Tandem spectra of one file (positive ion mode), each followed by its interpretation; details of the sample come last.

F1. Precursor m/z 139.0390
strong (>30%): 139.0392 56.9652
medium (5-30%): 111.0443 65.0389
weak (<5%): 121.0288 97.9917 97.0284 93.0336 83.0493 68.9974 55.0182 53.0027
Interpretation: Likely formula C7H6O3 ([M+H]+, ion C7H7O3+). RT 317 s.

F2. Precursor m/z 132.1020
strong (>30%): 114.0916 [C6H12NO+ (loss of H2O)] 72.0446 [C3H6NO+ (loss of C3H8O)]
medium (5-30%): 122.0193 113.9637 90.9478 72.9373
weak (<5%): 132.1021 [precursor] 99.0034
Interpretation: Tentatively 4-hydroxy-N,N-dimethylbutanamide, CN(C)C(=O)CCCO or a related isomer (C6H13NO2, [M+H]+). RT 261 s.
Structure candidates for C6H13NO2 [M+H]+, most likely first: 4-hydroxy-N,N-dimethylbutanamide, CN(C)C(=O)CCCO: 55%; 3-hydroxy-N,N-dimethylbutanamide, CC(O)CC(=O)N(C)C: 4%; N-ethyl-3-hydroxybutanamide, CCNC(=O)CC(C)O: 3%; something else: 38%

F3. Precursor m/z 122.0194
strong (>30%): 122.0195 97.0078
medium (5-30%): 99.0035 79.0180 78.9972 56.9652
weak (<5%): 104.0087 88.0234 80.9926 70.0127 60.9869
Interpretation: Losses from the precursor: H2O to 104.0087. Formula: undetermined. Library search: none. RT 296 s.

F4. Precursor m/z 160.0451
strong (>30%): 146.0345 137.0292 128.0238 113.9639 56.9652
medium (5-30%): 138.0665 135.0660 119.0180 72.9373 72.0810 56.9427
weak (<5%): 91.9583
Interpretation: Formula: undetermined. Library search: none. RT 315 s.

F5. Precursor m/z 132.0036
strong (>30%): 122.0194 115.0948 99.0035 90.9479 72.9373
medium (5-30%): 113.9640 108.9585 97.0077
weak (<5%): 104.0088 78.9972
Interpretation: Likely inorganic or metal-containing ion. A better scan would help confirm this. RT 346 s.

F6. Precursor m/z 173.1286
strong (>30%): 150.0144 122.0195 114.0916 [C6H12NO+ (loss of C2H5NO)] 86.0602 [C4H8NO+ (loss of C4H9NO)]
medium (5-30%): 173.1286 [precursor] 132.0039 128.0708 [C6H10NO2+ (loss of C2H7N)] 113.1074 [C6H13N2+ (loss of C2H4O2)] 99.0034 72.0446 [C3H6NO+]
Interpretation: [M+H]+ of C8H16N2O2; best candidate, uncertain: 4-acetamido-N,N-dimethylbutanamide, CC(=O)NCCCC(=O)N(C)C. Likely class: Carboxylic acids and derivatives. RT 298 s.
Structure candidates for C8H16N2O2 [M+H]+, most likely first: 4-acetamido-N,N-dimethylbutanamide, CC(=O)NCCCC(=O)N(C)C: 50%; CCNC(=O)CCCNC(C)=O (in silico): 8%; something else: 42%

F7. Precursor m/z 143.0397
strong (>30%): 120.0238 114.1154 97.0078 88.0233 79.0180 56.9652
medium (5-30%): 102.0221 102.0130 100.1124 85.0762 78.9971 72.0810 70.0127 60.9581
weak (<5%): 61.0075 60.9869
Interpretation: Formula: undetermined. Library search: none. RT 348 s.

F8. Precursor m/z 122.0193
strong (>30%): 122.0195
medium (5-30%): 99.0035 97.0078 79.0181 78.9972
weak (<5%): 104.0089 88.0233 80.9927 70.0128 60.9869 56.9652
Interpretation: Losses from the precursor: H2O to 104.0089. Formula: undetermined. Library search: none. RT 272 s.

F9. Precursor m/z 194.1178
strong (>30%): 194.1178 [precursor] 135.0443 [C8H7O2+ (loss of C3H9N)]
medium (5-30%): 107.0493 [C7H7O+ (loss of C4H9NO)] 58.0656 [C3H8N+]
Interpretation: Likely formula C11H16NO2 ([M]+, ion C11H16NO2+). RT 246 s.
Structure candidates for C11H16NO2 [M]+, most likely first: (4-carboxyphenyl)methyl-trimethylazanium, C[N+](C)(C)Cc1ccc(C(=O)O)cc1: 52%; (3-carboxyphenyl)methyl-trimethylazanium, C[N+](C)(C)Cc1cccc(C(=O)O)c1: 6%; something else: 42%

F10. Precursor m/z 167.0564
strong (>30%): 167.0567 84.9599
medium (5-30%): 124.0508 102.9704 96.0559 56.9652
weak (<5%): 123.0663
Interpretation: Likely formula C6H6N4O2 ([M+H]+, ion C6H7N4O2+). RT 279 s.

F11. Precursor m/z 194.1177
strong (>30%): 194.1178 [precursor] 135.0442 [C8H7O2+ (loss of C3H9N)]
medium (5-30%): 107.0495 [C7H7O+ (loss of C4H9NO)] 58.0656 [C3H8N+]
Interpretation: Likely formula C11H16NO2 ([M]+, ion C11H16NO2+). RT 279 s.
Structure candidates for C11H16NO2 [M]+, most likely first: (4-carboxyphenyl)methyl-trimethylazanium, C[N+](C)(C)Cc1ccc(C(=O)O)cc1: 52%; (3-carboxyphenyl)methyl-trimethylazanium, C[N+](C)(C)Cc1cccc(C(=O)O)c1: 6%; something else: 42%

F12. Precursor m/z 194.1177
strong (>30%): 194.1179 [precursor] 135.0442 [C8H7O2+ (loss of C3H9N)]
medium (5-30%): 107.0493 [C7H7O+ (loss of C4H9NO)] 58.0656 [C3H8N+]
weak (<5%): 170.9722
Interpretation: Likely formula C11H16NO2 ([M]+, ion C11H16NO2+). RT 321 s.
Structure candidates for C11H16NO2 [M]+, most likely first: (4-carboxyphenyl)methyl-trimethylazanium, C[N+](C)(C)Cc1ccc(C(=O)O)cc1: 52%; (3-carboxyphenyl)methyl-trimethylazanium, C[N+](C)(C)Cc1cccc(C(=O)O)c1: 6%; something else: 42%

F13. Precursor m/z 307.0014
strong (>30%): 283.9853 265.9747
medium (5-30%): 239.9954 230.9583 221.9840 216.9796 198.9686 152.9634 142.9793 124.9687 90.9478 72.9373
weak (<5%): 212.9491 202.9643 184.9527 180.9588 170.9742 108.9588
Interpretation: Likely inorganic or metal-containing ion. RT 261 s.

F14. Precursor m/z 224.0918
strong (>30%): 178.0864 [C10H12NO2+ (loss of CH2O2)] 132.0808 [C9H10N+ (loss of C2H4O4)]
medium (5-30%): 224.0920 [precursor] 219.2702 159.9693 141.9583 105.0702 [C8H9+] 95.0272
Interpretation: [M+H]+ of C11H13NO4; best candidate, uncertain: 2-(carboxymethylamino)-3-phenylpropanoic acid, O=C(O)CNC(Cc1ccccc1)C(=O)O. Likely class: Carboxylic acids and derivatives. RT 303 s.
Structure candidates for C11H13NO4 [M+H]+, most likely first: 2-(carboxymethylamino)-3-phenylpropanoic acid, O=C(O)CNC(Cc1ccccc1)C(=O)O: 52%; something else: 48%

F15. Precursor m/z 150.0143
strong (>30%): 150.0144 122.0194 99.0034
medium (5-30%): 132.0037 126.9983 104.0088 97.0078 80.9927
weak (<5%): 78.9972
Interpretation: Losses from the precursor: H2O to 132.0037, CO to 122.0194. Formula: undetermined. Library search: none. RT 235 s.

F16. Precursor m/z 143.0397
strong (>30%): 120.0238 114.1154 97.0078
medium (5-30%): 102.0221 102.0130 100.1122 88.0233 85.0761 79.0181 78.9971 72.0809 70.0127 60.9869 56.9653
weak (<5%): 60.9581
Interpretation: Formula: undetermined. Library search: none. RT 290 s.

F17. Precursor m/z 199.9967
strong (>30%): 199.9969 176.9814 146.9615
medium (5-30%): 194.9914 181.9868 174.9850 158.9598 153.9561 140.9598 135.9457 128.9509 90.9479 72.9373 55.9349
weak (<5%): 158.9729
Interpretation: Likely inorganic or metal-containing ion. RT 301 s.

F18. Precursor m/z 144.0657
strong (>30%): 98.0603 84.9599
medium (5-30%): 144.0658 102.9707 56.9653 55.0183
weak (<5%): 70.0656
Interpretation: Ion formula C6H10NO3+; adduct and structure open. Some main peaks are unassigned, so the spectrum may be mixed. RT 261 s.

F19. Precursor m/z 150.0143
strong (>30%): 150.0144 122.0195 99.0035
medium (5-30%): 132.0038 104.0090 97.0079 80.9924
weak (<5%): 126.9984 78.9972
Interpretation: Losses from the precursor: H2O to 132.0038, CO to 122.0195. Formula: undetermined. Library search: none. RT 265 s.

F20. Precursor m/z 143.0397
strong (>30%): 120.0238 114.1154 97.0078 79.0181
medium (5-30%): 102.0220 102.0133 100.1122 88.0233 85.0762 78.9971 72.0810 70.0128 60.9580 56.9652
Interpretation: Formula: undetermined. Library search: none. RT 315 s.

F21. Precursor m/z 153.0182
strong (>30%): 153.0188 [precursor] 79.0180 [C5H3O+ (loss of C2H2O3)]
medium (5-30%): 143.0344 107.0127
weak (<5%): 98.0536
Interpretation: Likely formula C7H4O4 ([M+H]+, ion C7H5O4+). RT 270 s.

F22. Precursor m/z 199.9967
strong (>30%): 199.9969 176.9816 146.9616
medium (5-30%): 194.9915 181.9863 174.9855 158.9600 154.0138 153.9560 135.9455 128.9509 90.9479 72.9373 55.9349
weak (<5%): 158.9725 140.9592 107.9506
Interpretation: Likely inorganic or metal-containing ion. RT 327 s.

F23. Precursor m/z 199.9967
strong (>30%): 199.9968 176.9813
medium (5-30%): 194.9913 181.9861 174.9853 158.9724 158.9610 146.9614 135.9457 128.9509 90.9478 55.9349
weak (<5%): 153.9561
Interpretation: Likely inorganic or metal-containing ion. RT 276 s.

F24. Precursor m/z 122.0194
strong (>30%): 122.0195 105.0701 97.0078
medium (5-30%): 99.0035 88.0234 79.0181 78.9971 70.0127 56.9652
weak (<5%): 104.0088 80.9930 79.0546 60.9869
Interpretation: Formula: undetermined. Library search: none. RT 321 s.

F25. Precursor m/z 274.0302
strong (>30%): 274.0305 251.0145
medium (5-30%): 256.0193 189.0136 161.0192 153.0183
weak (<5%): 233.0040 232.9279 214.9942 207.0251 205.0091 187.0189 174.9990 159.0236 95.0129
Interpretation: Probably not a sample metabolite as such: calcium adduct ion, CaC8H14N2O4S+. RT 259 s.

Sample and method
Instrument: Thermo Q-Exactive Focus
Run type: pooled QC
Data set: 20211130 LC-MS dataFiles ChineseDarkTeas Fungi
